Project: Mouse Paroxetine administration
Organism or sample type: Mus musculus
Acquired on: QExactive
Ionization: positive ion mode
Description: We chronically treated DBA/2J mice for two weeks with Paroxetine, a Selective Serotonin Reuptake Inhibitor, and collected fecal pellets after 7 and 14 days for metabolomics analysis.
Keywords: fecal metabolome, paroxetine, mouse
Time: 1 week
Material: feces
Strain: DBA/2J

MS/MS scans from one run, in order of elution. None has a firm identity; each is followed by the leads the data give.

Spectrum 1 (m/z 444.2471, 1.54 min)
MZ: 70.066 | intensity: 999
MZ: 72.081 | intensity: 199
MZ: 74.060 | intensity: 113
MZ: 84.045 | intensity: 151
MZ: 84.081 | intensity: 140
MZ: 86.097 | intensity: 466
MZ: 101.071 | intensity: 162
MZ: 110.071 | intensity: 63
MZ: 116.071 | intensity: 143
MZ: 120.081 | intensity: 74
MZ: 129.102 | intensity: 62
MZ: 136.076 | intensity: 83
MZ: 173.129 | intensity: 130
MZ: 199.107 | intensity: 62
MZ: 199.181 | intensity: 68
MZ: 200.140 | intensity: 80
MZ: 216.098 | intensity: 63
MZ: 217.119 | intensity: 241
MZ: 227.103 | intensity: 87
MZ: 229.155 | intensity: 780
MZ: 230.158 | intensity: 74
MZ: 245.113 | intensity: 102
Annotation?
Ion formula probably C19H34N5O7+. A better scan would help confirm this. Estimated probability 0.65.
Assigned peaks: 245.113 C10H17N2O5+ | 229.155 C11H21N2O3+ | 227.103 C10H15N2O4+ | 217.119 C9H17N2O4+ | 216.098 C8H14N3O4+ | 200.140 C9H18N3O2+ | 199.181 C11H23N2O+ | 199.107 C9H15N2O3+ | 173.129 C8H17N2O2+ | 136.076 C8H10NO+ | 129.102 C6H13N2O+ | 116.071 C5H10NO2+ | 110.071 C5H8N3+ | 101.071 C4H9N2O+ | 86.097 C5H12N+ | 84.081 C5H10N+ | 84.045 C4H6NO+ | 74.060 C3H8NO+ | 72.081 C4H10N+ | 70.066 C4H8N+

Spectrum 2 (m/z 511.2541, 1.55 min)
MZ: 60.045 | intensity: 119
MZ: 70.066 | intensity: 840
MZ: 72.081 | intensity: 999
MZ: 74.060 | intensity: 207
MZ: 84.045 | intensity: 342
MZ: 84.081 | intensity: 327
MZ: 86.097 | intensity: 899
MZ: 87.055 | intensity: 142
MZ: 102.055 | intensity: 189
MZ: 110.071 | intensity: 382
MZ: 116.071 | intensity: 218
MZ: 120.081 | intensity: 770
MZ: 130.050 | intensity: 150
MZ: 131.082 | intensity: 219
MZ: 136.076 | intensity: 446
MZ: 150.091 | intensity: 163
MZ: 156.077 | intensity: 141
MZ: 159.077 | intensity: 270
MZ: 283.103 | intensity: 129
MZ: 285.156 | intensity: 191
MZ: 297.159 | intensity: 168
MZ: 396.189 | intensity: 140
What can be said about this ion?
By mass alone: 159.077 C6H11N2O3+, 136.076 C8H10NO+, 131.082 C5H11N2O2+, 130.050 C5H8NO3+, 116.071 C5H10NO2+, 110.071 C5H8N3+, 102.055 C4H8NO2+, 87.055 C3H7N2O+, 86.097 C5H12N+, 84.081 C5H10N+, 84.045 C4H6NO+, 74.060 C3H8NO+, 72.081 C4H10N+, 70.066 C4H8N+, 60.045 C2H6NO+.

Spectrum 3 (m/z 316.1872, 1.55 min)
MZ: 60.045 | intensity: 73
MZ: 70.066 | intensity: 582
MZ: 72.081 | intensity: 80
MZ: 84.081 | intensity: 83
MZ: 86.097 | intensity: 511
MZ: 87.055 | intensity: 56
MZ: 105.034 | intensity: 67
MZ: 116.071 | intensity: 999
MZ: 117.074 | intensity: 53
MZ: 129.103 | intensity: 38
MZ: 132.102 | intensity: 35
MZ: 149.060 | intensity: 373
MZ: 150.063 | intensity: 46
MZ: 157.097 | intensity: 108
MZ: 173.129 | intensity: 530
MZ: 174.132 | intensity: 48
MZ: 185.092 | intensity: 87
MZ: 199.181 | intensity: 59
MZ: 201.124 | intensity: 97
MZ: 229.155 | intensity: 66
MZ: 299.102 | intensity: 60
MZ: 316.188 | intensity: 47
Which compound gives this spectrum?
[M+H]+ of C14H25N3O5; a weak lead is Ser-Leu-Pro, CC(C)CC(NC(=O)C(N)CO)C(=O)N1CCCC1C(=O)O or something close to it. Likely class: Carboxylic acids and derivatives. Estimated probability 0.52.
Assigned peaks: 316.188 precursor | 229.155 C11H21N2O3+ loss of C3H5NO2 | 201.124 C9H17N2O3+ | 199.181 C11H23N2O+ | 185.092 C8H13N2O3+ | 173.129 C8H17N2O2+ | 157.097 C7H13N2O2+ | 149.060 C9H9O2+ | 116.071 C5H10NO2+ | 105.034 C7H5O+ | 87.055 C3H7N2O+ | 86.097 C5H12N+ | 84.081 C5H10N+ | 72.081 C4H10N+ | 70.066 C4H8N+ | 60.045 C2H6NO+
Possible structures for C14H25N3O5 [M+H]+ (probability): Ser-Ile-Pro, CCC(C)C(NC(=O)C(N)CO)C(=O)N1CCCC1C(=O)O (0.17) | Ser-Leu-Pro, CC(C)CC(NC(=O)C(N)CO)C(=O)N1CCCC1C(=O)O (0.05) | Ile-Ser-Pro, CCC(C)C(N)C(=O)NC(CO)C(=O)N1CCCC1C(=O)O (0.05) | something else (0.73)

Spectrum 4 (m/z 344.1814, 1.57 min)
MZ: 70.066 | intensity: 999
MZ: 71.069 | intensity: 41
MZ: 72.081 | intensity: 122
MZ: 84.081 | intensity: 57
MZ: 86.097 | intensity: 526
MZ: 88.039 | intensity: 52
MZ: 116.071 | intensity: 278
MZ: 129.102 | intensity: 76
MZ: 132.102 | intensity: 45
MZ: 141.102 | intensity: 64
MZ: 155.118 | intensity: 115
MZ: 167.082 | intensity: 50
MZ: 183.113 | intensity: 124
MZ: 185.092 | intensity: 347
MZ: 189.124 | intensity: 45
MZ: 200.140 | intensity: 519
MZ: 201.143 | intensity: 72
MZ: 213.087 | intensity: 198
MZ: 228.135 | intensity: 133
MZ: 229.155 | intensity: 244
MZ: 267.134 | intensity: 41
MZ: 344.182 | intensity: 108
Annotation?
[M+H]+ of C15H25N3O6; a weak lead is Asp-Pro-Ile, CCC(C)C(NC(=O)C1CCCN1C(=O)C(N)CC(=O)O)C(=O)O or something close to it. Estimated probability 0.52.
Assigned peaks: 344.182 precursor | 267.134 C13H19N2O4+ loss of C2H7NO2 | 229.155 C11H21N2O3+ | 228.135 C10H18N3O3+ | 213.087 C9H13N2O4+ | 200.140 C9H18N3O2+ | 189.124 C8H17N2O3+ | 185.092 C8H13N2O3+ | 183.113 C9H15N2O2+ | 167.082 C8H11N2O2+ | 155.118 C8H15N2O+ | 141.102 C7H13N2O+ | 132.102 C6H14NO2+ | 129.102 C6H13N2O+ | 116.071 C5H10NO2+ | 88.039 C3H6NO2+ | 86.097 C5H12N+ | 84.081 C5H10N+ | 72.081 C4H10N+ | 70.066 C4H8N+
Possible structures for C15H25N3O6 [M+H]+ (probability): Asp-Pro-Ile, CCC(C)C(NC(=O)C1CCCN1C(=O)C(N)CC(=O)O)C(=O)O (0.23) | Asp-Pro-Leu, CC(C)CC(NC(=O)C1CCCN1C(=O)C(N)CC(=O)O)C(=O)O (0.16) | something else (0.61)

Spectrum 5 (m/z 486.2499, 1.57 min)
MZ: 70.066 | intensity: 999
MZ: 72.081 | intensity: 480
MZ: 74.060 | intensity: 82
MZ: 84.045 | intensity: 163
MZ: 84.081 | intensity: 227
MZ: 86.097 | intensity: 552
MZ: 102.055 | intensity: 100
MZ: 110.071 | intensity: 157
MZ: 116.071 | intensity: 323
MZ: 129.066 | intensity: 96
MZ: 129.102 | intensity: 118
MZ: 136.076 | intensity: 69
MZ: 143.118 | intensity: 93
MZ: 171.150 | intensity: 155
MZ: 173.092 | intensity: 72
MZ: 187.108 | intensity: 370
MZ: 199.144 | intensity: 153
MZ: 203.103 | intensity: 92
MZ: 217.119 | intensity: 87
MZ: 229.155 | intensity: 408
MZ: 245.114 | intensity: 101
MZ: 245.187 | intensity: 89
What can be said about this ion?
By mass alone: 173.092 C7H13N2O3+, 171.150 C9H19N2O+, 129.102 C6H13N2O+, 129.066 C5H9N2O2+, 116.071 C5H10NO2+, 110.071 C5H8N3+, 102.055 C4H8NO2+, 86.097 C5H12N+, 84.081 C5H10N+, 84.045 C4H6NO+, 74.060 C3H8NO+, 72.081 C4H10N+, 70.066 C4H8N+.

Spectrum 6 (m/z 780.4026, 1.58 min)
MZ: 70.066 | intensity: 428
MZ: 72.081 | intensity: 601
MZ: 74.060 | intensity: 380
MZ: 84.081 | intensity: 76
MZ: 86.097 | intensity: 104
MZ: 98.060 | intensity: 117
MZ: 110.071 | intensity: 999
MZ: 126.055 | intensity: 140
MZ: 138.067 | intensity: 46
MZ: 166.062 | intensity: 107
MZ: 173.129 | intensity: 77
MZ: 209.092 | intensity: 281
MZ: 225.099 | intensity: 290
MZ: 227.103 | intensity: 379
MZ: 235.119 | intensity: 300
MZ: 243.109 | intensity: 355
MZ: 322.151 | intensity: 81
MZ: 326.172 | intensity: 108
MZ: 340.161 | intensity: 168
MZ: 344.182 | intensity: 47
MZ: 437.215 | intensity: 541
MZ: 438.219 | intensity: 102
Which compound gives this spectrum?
By mass alone: 110.071 C5H8N3+, 98.060 C5H8NO+, 86.097 C5H12N+, 84.081 C5H10N+, 74.060 C3H8NO+, 72.081 C4H10N+, 70.066 C4H8N+.

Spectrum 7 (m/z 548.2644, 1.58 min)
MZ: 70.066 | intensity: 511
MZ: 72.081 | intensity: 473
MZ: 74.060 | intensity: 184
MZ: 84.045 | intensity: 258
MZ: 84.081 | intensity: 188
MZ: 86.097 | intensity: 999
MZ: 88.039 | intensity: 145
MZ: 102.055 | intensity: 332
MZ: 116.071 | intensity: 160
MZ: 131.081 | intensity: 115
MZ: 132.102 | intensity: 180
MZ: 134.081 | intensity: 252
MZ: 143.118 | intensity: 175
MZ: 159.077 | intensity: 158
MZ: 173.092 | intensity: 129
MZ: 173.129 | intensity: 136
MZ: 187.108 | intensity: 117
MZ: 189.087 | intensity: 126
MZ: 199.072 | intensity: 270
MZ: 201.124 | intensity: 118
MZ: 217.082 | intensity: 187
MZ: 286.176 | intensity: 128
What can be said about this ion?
By mass alone: 173.129 C8H17N2O2+, 173.092 C7H13N2O3+, 159.077 C6H11N2O3+, 143.118 C7H15N2O+, 134.081 C5H12NO3+, 132.102 C6H14NO2+, 131.081 C5H11N2O2+, 116.071 C5H10NO2+, 102.055 C4H8NO2+, 88.039 C3H6NO2+, 86.097 C5H12N+, 84.081 C5H10N+, 84.045 C4H6NO+, 74.060 C3H8NO+, 72.081 C4H10N+, 70.066 C4H8N+. Formula candidates: C24H42N3O9S+ (100% of fragment height).

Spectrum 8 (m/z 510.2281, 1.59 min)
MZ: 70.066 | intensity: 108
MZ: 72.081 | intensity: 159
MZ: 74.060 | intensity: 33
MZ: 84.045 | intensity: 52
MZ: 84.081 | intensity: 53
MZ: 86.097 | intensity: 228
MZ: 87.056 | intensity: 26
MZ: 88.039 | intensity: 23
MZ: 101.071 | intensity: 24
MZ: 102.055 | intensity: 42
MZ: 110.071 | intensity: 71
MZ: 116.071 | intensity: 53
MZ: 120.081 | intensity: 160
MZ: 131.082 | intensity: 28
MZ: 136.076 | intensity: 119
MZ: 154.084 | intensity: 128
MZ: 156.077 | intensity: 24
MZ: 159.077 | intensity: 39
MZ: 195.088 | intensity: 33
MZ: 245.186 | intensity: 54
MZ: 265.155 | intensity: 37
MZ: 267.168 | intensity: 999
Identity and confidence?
By mass alone: 116.071 C5H10NO2+, 110.071 C5H8N3+, 86.097 C5H12N+, 84.081 C5H10N+, 84.045 C4H6NO+, 72.081 C4H10N+, 70.066 C4H8N+.

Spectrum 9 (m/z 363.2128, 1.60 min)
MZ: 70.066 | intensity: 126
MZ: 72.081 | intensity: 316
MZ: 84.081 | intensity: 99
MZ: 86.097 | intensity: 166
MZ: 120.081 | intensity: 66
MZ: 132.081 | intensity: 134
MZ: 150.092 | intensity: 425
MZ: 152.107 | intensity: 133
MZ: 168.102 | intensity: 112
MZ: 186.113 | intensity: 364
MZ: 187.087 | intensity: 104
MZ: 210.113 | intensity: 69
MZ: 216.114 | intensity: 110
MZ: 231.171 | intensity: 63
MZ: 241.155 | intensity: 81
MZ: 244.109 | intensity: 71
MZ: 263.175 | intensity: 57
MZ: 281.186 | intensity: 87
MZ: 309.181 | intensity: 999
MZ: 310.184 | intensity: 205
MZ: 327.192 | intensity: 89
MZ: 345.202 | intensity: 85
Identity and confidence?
Ion C16H31N2O7+, likely [M+H]+ of C16H30N2O7; structure open. Estimated probability 0.72.
Assigned peaks: 345.202 C16H29N2O6+ loss of H2O | 327.192 C16H27N2O5+ loss of 2 H2O | 309.181 C16H25N2O4+ loss of 3 H2O | 281.186 C15H25N2O3+ loss of CH6O4 | 263.175 C15H23N2O2+ | 241.155 C12H21N2O3+ | 231.171 C11H23N2O3+ | 216.114 C14H16O2+• | 187.087 C11H11N2O+ | 186.113 C9H16NO3+ | 168.102 C9H14NO2+ | 152.107 C9H14NO+ | 150.092 C9H12NO+ | 132.081 C9H10N+ | 86.097 C5H12N+ | 84.081 C5H10N+ | 72.081 C4H10N+ | 70.066 C4H8N+

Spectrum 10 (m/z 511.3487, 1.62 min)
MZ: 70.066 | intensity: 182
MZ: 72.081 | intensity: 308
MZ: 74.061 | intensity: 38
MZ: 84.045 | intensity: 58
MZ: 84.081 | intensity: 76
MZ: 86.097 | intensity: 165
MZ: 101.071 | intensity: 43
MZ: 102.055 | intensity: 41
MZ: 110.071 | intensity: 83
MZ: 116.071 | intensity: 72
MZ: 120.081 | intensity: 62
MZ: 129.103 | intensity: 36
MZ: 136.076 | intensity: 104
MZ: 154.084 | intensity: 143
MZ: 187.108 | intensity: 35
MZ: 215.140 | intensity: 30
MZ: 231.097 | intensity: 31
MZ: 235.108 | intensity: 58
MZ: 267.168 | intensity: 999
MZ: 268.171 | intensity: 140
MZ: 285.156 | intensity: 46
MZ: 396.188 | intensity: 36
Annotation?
Ion C24H48N4NaO6+, likely [2M+Na]+ of C12H24N2O3; structure open. Likely class: Carboxylic acids and derivatives. This ion alone may not settle the call. Estimated probability 0.79.
Assigned peaks: 285.156 C12H21N4O4+ | 235.108 C12H15N2O3+ | 154.084 C6H13NNaO2+ | 136.076 C8H10NO+ | 116.071 C5H10NO2+ | 110.071 C5H8N3+ | 102.055 C4H8NO2+ | 101.071 C4H9N2O+ | 86.097 C5H12N+ | 84.081 C5H10N+ | 84.045 C4H6NO+ | 72.081 C4H10N+ | 70.066 C4H8N+

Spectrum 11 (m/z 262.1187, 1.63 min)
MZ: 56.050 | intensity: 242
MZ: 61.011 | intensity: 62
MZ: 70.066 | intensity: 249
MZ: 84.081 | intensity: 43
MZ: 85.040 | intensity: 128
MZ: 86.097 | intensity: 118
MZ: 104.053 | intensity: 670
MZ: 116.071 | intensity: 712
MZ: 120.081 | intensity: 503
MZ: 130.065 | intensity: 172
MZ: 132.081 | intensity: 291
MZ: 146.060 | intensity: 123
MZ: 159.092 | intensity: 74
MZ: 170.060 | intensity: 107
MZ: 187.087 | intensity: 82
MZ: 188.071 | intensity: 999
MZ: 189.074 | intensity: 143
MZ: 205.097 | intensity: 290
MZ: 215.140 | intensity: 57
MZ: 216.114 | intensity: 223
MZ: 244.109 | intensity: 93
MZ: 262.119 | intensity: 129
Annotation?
[M+H]+ of C13H15N3O3; probably Glycyl-tryptophan, NCC(=O)NC(Cc1c[nH]c2ccccc12)C(=O)O or a near isomer. Estimated probability 0.71.
Assigned peaks: 262.119 precursor | 244.109 C13H14N3O2+ loss of H2O | 216.114 C12H14N3O+ loss of CH2O2 | 205.097 C11H13N2O2+ loss of C2H3NO | 188.071 C11H10NO2+ loss of C2H6N2O | 187.087 C11H11N2O+ loss of C2H5NO2 | 170.060 C11H8NO+ loss of C2H8N2O2 | 159.092 C10H11N2+ | 146.060 C9H8NO+ | 132.081 C9H10N+ | 130.065 C9H8N+ | 116.071 C5H10NO2+ | 86.097 C5H12N+ | 85.040 C3H5N2O+ | 84.081 C5H10N+ | 70.066 C4H8N+ | 56.050 C3H6N+
Possible structures for C13H15N3O3 [M+H]+ (probability): Glycyl-tryptophan, NCC(=O)NC(Cc1c[nH]c2ccccc12)C(=O)O (0.71) | something else (0.29)

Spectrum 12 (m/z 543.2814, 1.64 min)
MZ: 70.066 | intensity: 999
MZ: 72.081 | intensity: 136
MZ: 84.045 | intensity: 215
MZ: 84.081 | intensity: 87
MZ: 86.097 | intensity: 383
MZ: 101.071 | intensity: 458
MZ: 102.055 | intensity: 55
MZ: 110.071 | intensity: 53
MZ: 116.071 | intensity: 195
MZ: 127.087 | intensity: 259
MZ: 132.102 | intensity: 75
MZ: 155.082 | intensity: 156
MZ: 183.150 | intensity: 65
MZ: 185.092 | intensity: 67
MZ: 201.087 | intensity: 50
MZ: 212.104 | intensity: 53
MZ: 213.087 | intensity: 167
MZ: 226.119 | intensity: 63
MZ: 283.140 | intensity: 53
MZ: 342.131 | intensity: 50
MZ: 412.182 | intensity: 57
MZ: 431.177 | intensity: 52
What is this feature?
By mass alone: 155.082 C7H11N2O2+, 132.102 C6H14NO2+, 127.087 C6H11N2O+, 116.071 C5H10NO2+, 110.071 C5H8N3+, 102.055 C4H8NO2+, 101.071 C4H9N2O+, 86.097 C5H12N+, 84.081 C5H10N+, 84.045 C4H6NO+, 72.081 C4H10N+, 70.066 C4H8N+. Formula candidates: C28H39N4O7+ (94% of fragment height).

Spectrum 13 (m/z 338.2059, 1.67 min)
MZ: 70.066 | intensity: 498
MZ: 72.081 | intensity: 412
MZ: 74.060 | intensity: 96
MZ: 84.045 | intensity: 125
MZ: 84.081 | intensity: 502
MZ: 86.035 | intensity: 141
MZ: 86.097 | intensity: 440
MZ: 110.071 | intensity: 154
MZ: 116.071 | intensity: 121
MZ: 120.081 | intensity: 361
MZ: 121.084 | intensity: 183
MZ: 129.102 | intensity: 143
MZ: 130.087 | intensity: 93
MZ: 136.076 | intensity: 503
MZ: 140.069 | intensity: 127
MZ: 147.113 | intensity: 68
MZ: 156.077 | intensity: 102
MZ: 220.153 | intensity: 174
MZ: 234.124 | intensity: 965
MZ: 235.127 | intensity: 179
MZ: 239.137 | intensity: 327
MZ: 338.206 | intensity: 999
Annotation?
Ion C15H29N3NaO4+, likely [M+Na]+ of C15H29N3O4; structure open. This ion alone may not settle the call. Estimated probability 0.78.
Assigned peaks: 338.206 precursor | 239.137 C10H20N2NaO3+ loss of C5H9NO | 156.077 C6H10N3O2+ | 147.113 C6H15N2O2+ | 140.069 C5H11NNaO2+ | 136.076 C8H10NO+ | 130.087 C6H12NO2+ | 129.102 C6H13N2O+ | 116.071 C5H10NO2+ | 110.071 C5H8N3+ | 86.097 C5H12N+ | 84.081 C5H10N+ | 84.045 C4H6NO+ | 74.060 C3H8NO+ | 72.081 C4H10N+ | 70.066 C4H8N+

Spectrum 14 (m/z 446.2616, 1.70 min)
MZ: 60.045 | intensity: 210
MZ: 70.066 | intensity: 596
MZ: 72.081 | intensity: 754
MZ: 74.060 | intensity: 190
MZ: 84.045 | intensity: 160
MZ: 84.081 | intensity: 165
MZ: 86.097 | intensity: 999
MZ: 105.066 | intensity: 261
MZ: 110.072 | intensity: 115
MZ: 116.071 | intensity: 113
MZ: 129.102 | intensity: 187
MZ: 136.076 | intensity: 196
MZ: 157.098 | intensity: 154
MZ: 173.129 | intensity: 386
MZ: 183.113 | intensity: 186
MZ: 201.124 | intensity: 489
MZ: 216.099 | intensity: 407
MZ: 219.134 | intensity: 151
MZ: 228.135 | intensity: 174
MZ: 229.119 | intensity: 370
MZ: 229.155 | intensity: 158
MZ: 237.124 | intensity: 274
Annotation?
Ion formula probably C19H36N5O7+. A better scan would help confirm this. Estimated probability 0.82.
Assigned peaks: 237.124 C12H17N2O3+ | 229.155 C11H21N2O3+ | 229.119 C10H17N2O4+ | 228.135 C10H18N3O3+ | 219.134 C9H19N2O4+ | 216.099 C8H14N3O4+ | 201.124 C9H17N2O3+ | 183.113 C9H15N2O2+ | 173.129 C8H17N2O2+ | 157.098 C7H13N2O2+ | 136.076 C8H10NO+ | 129.102 C6H13N2O+ | 116.071 C5H10NO2+ | 110.072 C5H8N3+ | 105.066 C3H9N2O2+ | 86.097 C5H12N+ | 84.081 C5H10N+ | 84.045 C4H6NO+ | 74.060 C3H8NO+ | 72.081 C4H10N+ | 70.066 C4H8N+ | 60.045 C2H6NO+

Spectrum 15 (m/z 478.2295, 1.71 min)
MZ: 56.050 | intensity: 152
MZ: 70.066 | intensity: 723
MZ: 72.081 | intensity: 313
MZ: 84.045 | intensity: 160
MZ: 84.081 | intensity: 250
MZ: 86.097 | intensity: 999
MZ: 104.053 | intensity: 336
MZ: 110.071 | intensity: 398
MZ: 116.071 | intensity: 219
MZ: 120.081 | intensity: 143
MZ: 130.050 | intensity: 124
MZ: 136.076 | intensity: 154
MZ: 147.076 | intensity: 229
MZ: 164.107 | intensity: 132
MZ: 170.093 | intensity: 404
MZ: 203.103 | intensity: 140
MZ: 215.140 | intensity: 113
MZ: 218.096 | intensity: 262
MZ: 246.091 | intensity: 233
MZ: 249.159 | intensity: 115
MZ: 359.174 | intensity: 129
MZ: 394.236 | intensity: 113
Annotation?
By mass alone: 147.076 C5H11N2O3+, 130.050 C5H8NO3+, 116.071 C5H10NO2+, 110.071 C5H8N3+, 86.097 C5H12N+, 84.081 C5H10N+, 84.045 C4H6NO+, 72.081 C4H10N+, 70.066 C4H8N+, 56.050 C3H6N+. Formula candidates: C22H32N5O7+ (94% of fragment height).
